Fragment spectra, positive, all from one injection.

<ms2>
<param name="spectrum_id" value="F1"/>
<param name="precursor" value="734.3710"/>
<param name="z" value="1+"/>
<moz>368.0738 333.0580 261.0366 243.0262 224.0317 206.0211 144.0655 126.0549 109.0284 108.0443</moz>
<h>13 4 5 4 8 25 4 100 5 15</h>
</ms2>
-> Tentative formulas, best first: C33H56N3O15+ (score 0.09, explains 94%). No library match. Eluted at 6.7 min.

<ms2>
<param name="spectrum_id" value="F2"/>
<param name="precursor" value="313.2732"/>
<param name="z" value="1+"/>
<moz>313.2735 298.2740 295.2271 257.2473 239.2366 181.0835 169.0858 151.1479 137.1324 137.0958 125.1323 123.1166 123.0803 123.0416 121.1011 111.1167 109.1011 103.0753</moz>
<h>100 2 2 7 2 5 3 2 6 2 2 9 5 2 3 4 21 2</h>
<assignment>"C19H37O3+ (precursor)" "" "" "C16H33O2+" "C16H31O+" "" "" "C11H19+" "C10H17+" "C9H13O+" "C9H17+" "C9H15+" "C8H11O+" "" "C9H13+" "C8H15+" "C8H13+" "C5H11O2+"</assignment>
</ms2>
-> Likely formula C19H36O3 ([M+H]+, ion C19H37O3+). Estimated probability 0.72. Eluted at 7.1 min.
Candidates for C19H36O3 [M+H]+, with the chance of each: 0.07 Glycidyl Palmitate, CCCCCCCCCCCCCCCC(=O)OCC1CO1; 0.93 other

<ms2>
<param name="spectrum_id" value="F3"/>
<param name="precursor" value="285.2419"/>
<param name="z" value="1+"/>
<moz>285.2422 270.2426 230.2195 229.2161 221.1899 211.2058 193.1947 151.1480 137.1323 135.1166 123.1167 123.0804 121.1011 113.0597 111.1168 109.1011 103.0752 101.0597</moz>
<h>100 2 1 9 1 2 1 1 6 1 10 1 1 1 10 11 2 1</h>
<assignment>"C17H33O3+ (precursor)" "" "" "C14H29O2+" "C15H25O+" "C14H27O+" "C14H25+" "C11H19+" "C10H17+" "C10H15+" "C9H15+" "C8H11O+" "C9H13+" "C6H9O2+" "C8H15+" "C8H13+" "C5H11O2+" "C5H9O2+"</assignment>
</ms2>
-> Tentatively the lipid MG 14:0 (C17H34O4, [M+H-H2O]+). Estimated probability 0.57. Eluted at 6.3 min.

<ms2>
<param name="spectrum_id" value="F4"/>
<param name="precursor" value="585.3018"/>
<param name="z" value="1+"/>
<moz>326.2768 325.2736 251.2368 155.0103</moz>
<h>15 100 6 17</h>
<assignment>"" "C20H37O3+" "C17H31O+" "C3H8O5P+"</assignment>
</ms2>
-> Tentatively the lipid LPI 17:1 (C26H49O12P, [M+H]+). Estimated probability 0.70. Eluted at 7.1 min.

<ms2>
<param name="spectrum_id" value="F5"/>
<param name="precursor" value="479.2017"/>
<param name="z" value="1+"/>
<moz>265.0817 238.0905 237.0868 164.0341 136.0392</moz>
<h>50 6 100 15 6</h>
<assignment>"C12H13N2O5+" "" "C11H13N2O4+" "C8H6NO3+" "C7H6NO2+"</assignment>
</ms2>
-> [M+H]+ of C23H30N2O9; a weak lead is Antimycin A6a, CCC1C(=O)OC(C)C(NC(=O)c2cccc(NC=O)c2O)C(=O)OC(C)C1OC(=O)C(C)C or something close to it. Likely class: Benzene and substituted derivatives. Estimated probability 0.52. Eluted at 7.1 min.
Candidates for C23H30N2O9 [M+H]+, with the chance of each: 0.15 Antimycin A6a, CCC1C(=O)OC(C)C(NC(=O)c2cccc(NC=O)c2O)C(=O)OC(C)C1OC(=O)C(C)C; 0.10 CCCC(=O)OC1C(C)OC(=O)C(NC(=O)c2cccc(NC=O)c2O)C(C)OC(=O)C1CC; 0.04 CC(C)CC(=O)OC1C(C)OC(=O)C(NC(=O)c2cccc(NC=O)c2O)C(C)OC(=O)C1C; 0.04 CCC1C(=O)OC(C)C(NC(=O)c2cccc(NC=O)c2O)C(=O)OC(C)C1CCCC(=O)O; 0.03 CCCCC1C(=O)OC(C)C(NC(=O)c2cccc(NC=O)c2O)C(=O)OC(C)C1OC(C)=O; 0.64 other

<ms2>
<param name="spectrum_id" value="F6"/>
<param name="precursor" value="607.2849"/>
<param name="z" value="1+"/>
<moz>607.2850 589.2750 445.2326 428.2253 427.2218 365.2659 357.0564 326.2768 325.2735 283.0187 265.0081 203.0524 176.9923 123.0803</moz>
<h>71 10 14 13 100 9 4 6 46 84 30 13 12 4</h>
<assignment>"C26H49NaO12P+ (precursor)" "C26H47NaO11P+" "C20H39NaO7P+" "" "C20H37NaO6P+" "C20H38NaO4+" "" "" "C20H37O3+" "C6H13NaO9P+" "C6H11NaO8P+" "C6H12NaO6+" "C3H7NaO5P+" "C8H11O+"</assignment>
</ms2>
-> Tentatively the lipid LPI 17:1 (C26H49O12P, [M+Na]+). Estimated probability 0.55. Eluted at 7.2 min.

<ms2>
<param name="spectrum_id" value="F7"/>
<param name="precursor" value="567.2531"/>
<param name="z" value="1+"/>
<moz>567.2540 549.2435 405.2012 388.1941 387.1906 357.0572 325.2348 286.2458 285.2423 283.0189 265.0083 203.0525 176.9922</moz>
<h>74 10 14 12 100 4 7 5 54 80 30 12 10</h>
<assignment>"C23H45NaO12P+ (precursor)" "C23H43NaO11P+" "C17H35NaO7P+" "" "C17H33NaO6P+" "" "C17H34NaO4+" "" "C17H33O3+" "C6H13NaO9P+" "C6H11NaO8P+" "C6H12NaO6+" "C3H7NaO5P+"</assignment>
</ms2>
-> Tentatively the lipid LPI 14:0 (C23H45O12P, [M+Na]+). Estimated probability 0.53. Eluted at 6.5 min.

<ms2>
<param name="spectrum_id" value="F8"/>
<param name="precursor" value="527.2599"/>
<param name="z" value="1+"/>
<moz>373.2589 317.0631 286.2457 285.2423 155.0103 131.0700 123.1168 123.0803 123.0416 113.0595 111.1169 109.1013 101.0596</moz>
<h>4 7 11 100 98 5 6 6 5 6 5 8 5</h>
<assignment>"C20H37O6+" "C9H18O10P+" "" "C17H33O3+" "C3H8O5P+" "C6H11O3+" "C9H15+" "C8H11O+" "" "C6H9O2+" "C8H15+" "C8H13+" "C5H9O2+"</assignment>
</ms2>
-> Tentatively the lipid LPI 14:0 (C23H45O12P, [M+H-H2O]+). Estimated probability 0.60. Eluted at 6.6 min.

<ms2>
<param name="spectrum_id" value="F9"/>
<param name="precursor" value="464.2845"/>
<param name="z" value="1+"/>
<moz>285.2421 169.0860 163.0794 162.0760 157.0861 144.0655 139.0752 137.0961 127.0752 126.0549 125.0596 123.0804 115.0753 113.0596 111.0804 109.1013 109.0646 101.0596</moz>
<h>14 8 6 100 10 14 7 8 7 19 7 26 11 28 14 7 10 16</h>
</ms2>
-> Tentative formulas, best first: C22H42NO9+ (score 0.70, explains 97%). Top candidate: [M+NH4]+ of C22H38O9. If C22H42NO9+: main product ions: 285.2421 C17H33O3+, 169.0860 C9H13O3+, 162.0760 C6H12NO4+, 157.0861 C8H13O3+, 139.0752 C8H11O2+, 137.0961 C9H13O+, 127.0752 C7H11O2+, 125.0596 C7H9O2+, 123.0804 C8H11O+, 115.0753 C6H11O2+, 113.0596 C6H9O2+, 111.0804 C7H11O+, 109.1013 C8H13+, 109.0646 C7H9O+, 101.0596 C5H9O2+. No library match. Eluted at 6.3 min.

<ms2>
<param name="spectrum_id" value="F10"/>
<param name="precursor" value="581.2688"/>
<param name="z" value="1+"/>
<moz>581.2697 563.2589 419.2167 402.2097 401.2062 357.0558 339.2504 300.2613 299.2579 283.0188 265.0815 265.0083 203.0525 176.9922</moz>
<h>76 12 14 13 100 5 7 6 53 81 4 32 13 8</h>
<assignment>"C24H47NaO12P+ (precursor)" "C24H45NaO11P+" "C18H37NaO7P+" "" "C18H35NaO6P+" "C9H19NaO11P+" "C18H36NaO4+" "" "C18H35O3+" "C6H13NaO9P+" "C8H19NaO6P+" "C6H11NaO8P+" "C6H12NaO6+" "C3H7NaO5P+"</assignment>
</ms2>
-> Likely the lipid LPI 15:0 (C24H47O12P, [M+Na]+). Estimated probability 0.74. Eluted at 7.0 min.

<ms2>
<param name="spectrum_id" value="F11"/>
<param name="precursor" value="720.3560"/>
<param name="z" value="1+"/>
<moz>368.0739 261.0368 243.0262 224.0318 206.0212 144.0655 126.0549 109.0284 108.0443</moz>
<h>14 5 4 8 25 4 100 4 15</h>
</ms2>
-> Tentative formulas, best first: C30H59NO16P+ (score 0.22, explains 97%). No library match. Eluted at 6.3 min.

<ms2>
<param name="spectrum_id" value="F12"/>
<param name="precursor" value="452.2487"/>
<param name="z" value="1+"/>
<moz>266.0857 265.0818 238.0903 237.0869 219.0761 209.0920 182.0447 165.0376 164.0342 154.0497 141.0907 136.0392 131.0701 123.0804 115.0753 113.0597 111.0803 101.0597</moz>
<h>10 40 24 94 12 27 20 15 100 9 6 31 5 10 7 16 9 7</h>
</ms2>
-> Tentative composition C20H38NO10+. This ion alone may not settle the call. Eluted at 6.5 min.

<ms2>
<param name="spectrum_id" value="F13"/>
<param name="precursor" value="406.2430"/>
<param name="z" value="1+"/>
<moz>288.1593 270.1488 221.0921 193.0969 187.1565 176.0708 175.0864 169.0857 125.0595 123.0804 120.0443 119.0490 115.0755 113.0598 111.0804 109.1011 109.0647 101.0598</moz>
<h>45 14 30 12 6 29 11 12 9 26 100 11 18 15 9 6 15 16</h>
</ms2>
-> Fragments with one fitting formula: 115.0755 C6H11O2+, 113.0598 C6H9O2+, 109.1011 C8H13+, 101.0598 C5H9O2+. No formula scored well. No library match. Eluted at 6.6 min.

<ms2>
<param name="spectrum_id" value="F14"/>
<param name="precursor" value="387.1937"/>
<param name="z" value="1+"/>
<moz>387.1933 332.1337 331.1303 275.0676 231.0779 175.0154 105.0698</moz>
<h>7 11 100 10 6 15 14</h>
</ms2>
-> Losses from the precursor: C4H8 to 331.1303. Fragments with one fitting formula: 105.0698 C8H9+. Tentative formulas, best first: C19H32O6P+ (score 0.20, explains 90%). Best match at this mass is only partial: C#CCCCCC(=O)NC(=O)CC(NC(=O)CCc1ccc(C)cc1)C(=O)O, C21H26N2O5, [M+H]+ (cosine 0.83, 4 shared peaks). Eluted at 6.4 min.

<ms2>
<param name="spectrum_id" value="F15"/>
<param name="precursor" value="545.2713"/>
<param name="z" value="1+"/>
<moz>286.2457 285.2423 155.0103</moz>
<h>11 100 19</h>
<assignment>"" "C17H33O3+" "C3H8O5P+"</assignment>
</ms2>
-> Likely the lipid LPI 14:0 (C23H45O12P, [M+H]+). Estimated probability 0.78. Eluted at 6.5 min.

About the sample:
Organism: Streptomyces sp.
Mass spectrometer: Q Exactive
Preparation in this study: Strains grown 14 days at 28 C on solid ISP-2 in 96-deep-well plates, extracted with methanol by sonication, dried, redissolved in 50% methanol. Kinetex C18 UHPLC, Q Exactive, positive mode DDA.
Run details: extract: methanol; method: C18 reversed phase, positive mode DDA, Q Exactive; material: culture extract; medium: ISP-2 agar; time: 14 days
Dataset: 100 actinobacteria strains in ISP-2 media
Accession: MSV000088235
